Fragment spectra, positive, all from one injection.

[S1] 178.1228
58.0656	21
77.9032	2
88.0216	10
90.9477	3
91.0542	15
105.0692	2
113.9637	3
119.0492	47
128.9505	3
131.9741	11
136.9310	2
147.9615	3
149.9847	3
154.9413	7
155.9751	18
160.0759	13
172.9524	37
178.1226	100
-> Composition C11H16NO+; not identified further. It comes off at 2.0 min.

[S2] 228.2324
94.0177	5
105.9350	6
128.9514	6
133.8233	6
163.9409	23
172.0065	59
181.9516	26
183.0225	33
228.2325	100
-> Reads as inorganic or metal-containing ion. This scan alone may not settle the call. (p = 0.78). It comes off at 1.9 min.

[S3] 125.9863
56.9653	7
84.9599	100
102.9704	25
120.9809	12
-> Likely calcium adduct ion: CaC3H4NO2+. (p = 0.65). It comes off at 1.9 min.

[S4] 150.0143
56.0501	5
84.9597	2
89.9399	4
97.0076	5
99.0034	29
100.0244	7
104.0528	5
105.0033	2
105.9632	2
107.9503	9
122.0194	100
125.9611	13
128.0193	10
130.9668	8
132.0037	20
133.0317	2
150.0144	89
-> Losses from the precursor: H2O to 132.0037, CO to 122.0194. No confident formula. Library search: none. It comes off at 1.8 min.

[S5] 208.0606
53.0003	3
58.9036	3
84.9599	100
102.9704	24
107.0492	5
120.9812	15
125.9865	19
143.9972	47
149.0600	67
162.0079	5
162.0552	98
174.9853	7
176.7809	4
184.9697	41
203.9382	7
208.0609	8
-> Likely calcium adduct ion: CaC4H14N3O4+. (p = 0.60). It comes off at 1.8 min.

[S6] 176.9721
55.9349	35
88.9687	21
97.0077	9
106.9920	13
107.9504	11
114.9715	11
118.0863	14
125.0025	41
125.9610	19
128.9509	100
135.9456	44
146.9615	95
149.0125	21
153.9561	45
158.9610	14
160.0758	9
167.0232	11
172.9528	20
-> Reads as inorganic or metal-containing ion. (p = 0.80). It comes off at 1.7 min.

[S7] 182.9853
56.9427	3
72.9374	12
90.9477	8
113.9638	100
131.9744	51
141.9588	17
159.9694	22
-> Reads as inorganic or metal-containing ion. (p = 0.80). It comes off at 1.9 min.

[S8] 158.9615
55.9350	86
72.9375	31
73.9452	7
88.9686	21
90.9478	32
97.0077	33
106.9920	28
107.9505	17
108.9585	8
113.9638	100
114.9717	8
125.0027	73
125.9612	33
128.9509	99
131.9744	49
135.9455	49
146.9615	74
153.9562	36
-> Reads as inorganic or metal-containing ion. (p = 0.80). It comes off at 1.7 min.

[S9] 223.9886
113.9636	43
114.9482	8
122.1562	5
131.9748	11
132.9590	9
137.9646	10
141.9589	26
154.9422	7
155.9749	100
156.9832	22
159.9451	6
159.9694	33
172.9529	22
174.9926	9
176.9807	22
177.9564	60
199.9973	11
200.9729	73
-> Reads as inorganic or metal-containing ion. (p = 0.80). It comes off at 1.8 min.

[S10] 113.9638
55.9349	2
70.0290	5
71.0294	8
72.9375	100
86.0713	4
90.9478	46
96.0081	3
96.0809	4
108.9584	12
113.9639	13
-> Likely iron adduct ion: FeC2H4NO+. (p = 0.97). It comes off at 1.8 min.

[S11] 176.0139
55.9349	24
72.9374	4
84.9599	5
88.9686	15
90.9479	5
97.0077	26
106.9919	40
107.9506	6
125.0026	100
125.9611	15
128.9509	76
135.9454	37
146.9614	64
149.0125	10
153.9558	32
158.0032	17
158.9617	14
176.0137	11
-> Likely iron adduct ion: FeC5H12O3+. This scan alone may not settle the call. (p = 0.90). It comes off at 1.8 min.

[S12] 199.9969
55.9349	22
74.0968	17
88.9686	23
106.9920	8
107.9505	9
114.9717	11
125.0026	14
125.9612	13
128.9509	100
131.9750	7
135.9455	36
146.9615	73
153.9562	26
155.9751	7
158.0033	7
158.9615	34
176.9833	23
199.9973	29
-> Reads as inorganic or metal-containing ion. (p = 0.80). It comes off at 2.0 min.

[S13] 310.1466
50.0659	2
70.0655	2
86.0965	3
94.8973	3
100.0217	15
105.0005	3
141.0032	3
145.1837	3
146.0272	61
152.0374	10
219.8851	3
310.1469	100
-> Likely formula C16H23NO3S ([M+H]+, ion C16H24NO3S+). This scan alone may not settle the call. (p = 0.76). It comes off at 1.9 min.
Peak formulas, by exact mass: 70.0655 = C4H8N+; 86.0965 = C5H12N+; 100.0217 = C4H6NS+; 105.0005 = C3H5O2S+; 146.0272 = C5H8NO2S+ (C11H16O lost); 152.0374 = C4H10NO3S+ (C12H14 lost); 310.1469 = C16H24NO3S+ (precursor)

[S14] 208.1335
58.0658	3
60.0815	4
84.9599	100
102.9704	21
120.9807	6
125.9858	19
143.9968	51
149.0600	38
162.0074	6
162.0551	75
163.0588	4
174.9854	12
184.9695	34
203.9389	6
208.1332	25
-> Best ion formula, uncertain: C12H18NO2+. Much of the strong signal is not assigned to this ion. It comes off at 1.8 min.

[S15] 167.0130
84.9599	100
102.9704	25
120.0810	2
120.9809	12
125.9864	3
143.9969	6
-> Reads as inorganic or metal-containing ion. (p = 0.80). It comes off at 2.0 min.
